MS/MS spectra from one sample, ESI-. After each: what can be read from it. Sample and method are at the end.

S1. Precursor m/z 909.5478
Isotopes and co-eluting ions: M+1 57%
strong (>30%): 128.0355 241.0125 [C6H10O8P-] 283.2649 [C18H35O2-]
medium (5-30%): 78.9590 [O3P-] 129.9731 147.1857 195.9512 208.1235 321.7277
Call: Tentatively the lipid PI 40:6 (C49H83O13P, [M-H]-). This scan alone may not settle the call. Eluted at 997 s. Collision energy 30.

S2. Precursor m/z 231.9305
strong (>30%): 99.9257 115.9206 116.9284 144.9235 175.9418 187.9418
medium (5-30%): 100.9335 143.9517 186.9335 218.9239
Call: Reads as inorganic or metal-containing ion. Eluted at 990 s. Collision energy 30.

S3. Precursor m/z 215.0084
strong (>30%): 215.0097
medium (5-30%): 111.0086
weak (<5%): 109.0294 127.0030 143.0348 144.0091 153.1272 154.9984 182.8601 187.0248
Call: Unassigned. Eluted at 988 s. Collision energy 30.

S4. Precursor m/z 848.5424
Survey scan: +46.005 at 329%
strong (>30%): 152.9954 [C3H6O5P-] 283.2644 [C18H35O2-]
medium (5-30%): 78.9588 [O3P-] 419.2554 [C21H40O6P-] 437.2641 747.4929
weak (<5%): 257.8077 466.3186 562.4988 [C39H64NO-] 593.2747
Call: C47H79NO10P-; most likely C47H80NO10P as [M-H]-. No structure assigned. Eluted at 996 s. Collision energy 30.
Possible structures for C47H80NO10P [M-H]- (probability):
- CCC=CCC=CCC=CCC=CCC=CCC=CCCC(=O)OC(COC(=O)CCCCCCCCCCCCCCCCC)COP(=O)(O)OCCNCC(=O)O 0.13
- CCC=CCC=CCC=CCC=CCC=CCC=CCCC(=O)OC(COC(=O)CCCCCCCCCCCCCCCCC)COP(=O)(O)OCCC(N)C(=O)O (in silico) 0.03
- other 0.84

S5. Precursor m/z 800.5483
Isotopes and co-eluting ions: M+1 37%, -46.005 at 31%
strong (>30%): 255.2332 [C16H31O2-] 277.2170 [C18H29O2-] 279.2324 [C18H31O2-] 307.2641 [C20H35O2-] 740.5169
medium (5-30%): 281.2489 [C18H33O2-] 308.2664 309.2805 [C20H37O2-] 480.3111 800.5419 [C43H79NO10P- (precursor)]
Call: Tentative composition C43H79NO10P-. Likely class: Glycerophospholipids. Eluted at 980 s. Collision energy 30.

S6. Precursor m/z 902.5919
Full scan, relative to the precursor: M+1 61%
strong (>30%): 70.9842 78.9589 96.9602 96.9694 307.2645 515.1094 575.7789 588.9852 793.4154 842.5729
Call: Tentative composition C51H85NO10P-. Some main peaks are unassigned, so the spectrum may be mixed. Eluted at 981 s. Collision energy 30.

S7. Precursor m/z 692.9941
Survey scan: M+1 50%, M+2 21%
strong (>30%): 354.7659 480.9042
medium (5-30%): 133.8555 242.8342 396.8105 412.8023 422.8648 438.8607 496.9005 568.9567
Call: Reads as inorganic or metal-containing ion. Eluted at 972 s. Collision energy 30.

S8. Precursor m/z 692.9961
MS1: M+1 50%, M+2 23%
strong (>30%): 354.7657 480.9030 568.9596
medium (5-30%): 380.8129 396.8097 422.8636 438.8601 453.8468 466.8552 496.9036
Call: Reads as inorganic or metal-containing ion. Eluted at 994 s. Collision energy 30.

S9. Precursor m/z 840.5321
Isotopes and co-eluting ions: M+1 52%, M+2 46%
strong (>30%): 255.2326 [C16H31O2-] 327.2328 [C22H31O2-] 790.5337
medium (5-30%): 54.9380 105.8692 168.0422 [C4H11NO4P-] 283.2431 [C21H31-] 558.8509 771.3215
Call: Tentative composition C46H80ClNO8P-. Eluted at 978 s. Collision energy 30.

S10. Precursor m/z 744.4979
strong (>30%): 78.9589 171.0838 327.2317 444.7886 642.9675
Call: Tentative composition C43H71NO7P-. This scan alone may not settle the call. Some main peaks are unassigned, so the spectrum may be mixed. Eluted at 988 s. Collision energy 30.

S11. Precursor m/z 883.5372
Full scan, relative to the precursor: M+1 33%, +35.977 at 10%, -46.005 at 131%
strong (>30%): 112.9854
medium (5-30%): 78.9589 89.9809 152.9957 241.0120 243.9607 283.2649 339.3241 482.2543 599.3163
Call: Tentative composition C47H80O13P-. This scan alone may not settle the call. Some main peaks are unassigned, so the spectrum may be mixed. Eluted at 985 s. Collision energy 30.

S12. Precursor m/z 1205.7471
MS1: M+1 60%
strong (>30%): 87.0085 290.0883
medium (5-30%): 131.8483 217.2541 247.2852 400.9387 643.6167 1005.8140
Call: Tentative composition C61H109N2O21-. This scan alone may not settle the call. Eluted at 974 s. Collision energy 30.

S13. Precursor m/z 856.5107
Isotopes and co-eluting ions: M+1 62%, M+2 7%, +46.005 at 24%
strong (>30%): 152.9957 283.2640 856.5186
medium (5-30%): 78.9589 205.9841 262.0095 334.0124 419.2557 546.2778 736.6074
Call: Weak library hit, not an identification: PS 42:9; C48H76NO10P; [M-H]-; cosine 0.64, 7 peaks. Eluted at 986 s. Collision energy 30.

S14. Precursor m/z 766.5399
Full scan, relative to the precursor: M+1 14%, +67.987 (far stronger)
strong (>30%): 253.2168 [C16H29O2-] 255.2324 [C16H31O2-] 303.2327 [C20H31O2-]
medium (5-30%): 78.9589 [O3P-] 168.0427 [C4H11NO4P-] 281.2482 [C18H33O2-] 400.1814 480.3091 [C23H47NO7P-] 716.5214 [C39H75NO8P-] 766.5295
Call: [M-H]- of C43H78NO8P; a weak lead is CCC=CCC=CCC=CCC=CCCCCCCC(=O)OCC(COP(=O)(O)OCCN(C)C)OC(=O)CCCCCCCCCCCCCCC or something close to it. Likely class: Glycerophospholipids. Eluted at 995 s. Collision energy 30.
Possible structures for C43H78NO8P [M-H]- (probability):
- CCCCCC=CCC=CCC=CCC=CCCCC(=O)OC(COC(=O)CCCCCCCCCCCCCCC)COP(=O)(O)OCCN(C)C 0.17
- CCC=CCC=CCC=CCC=CCCCCCCC(=O)OCC(COP(=O)(O)OCCN(C)C)OC(=O)CCCCCCCCCCCCCCC 0.06
- other 0.77

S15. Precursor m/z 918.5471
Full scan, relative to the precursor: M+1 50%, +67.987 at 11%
strong (>30%): 112.9856 [C2H2NaO4-]
weak (<5%): 116.0688 164.1002 169.8772 195.1053 761.1605
Call: Tentative composition C48H82NNaO12P-. This ion alone may not settle the call. Eluted at 977 s. Collision energy 30.

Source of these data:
Mass spectrometer: Thermo Q Exactive Orbitrap
Run type: pooled QC
Method: negative mode
Sample: sample source: Heart; treatment: Control Diet; chromatography: Reversed phase; Imtakt Cadenza CD-C18 (150 x 2.1mm, 3um); genotype: CHCHD10 S55L Het
Study: Effect of high fat diet on heart lipidome in CHCHD10 mutant mice
Repository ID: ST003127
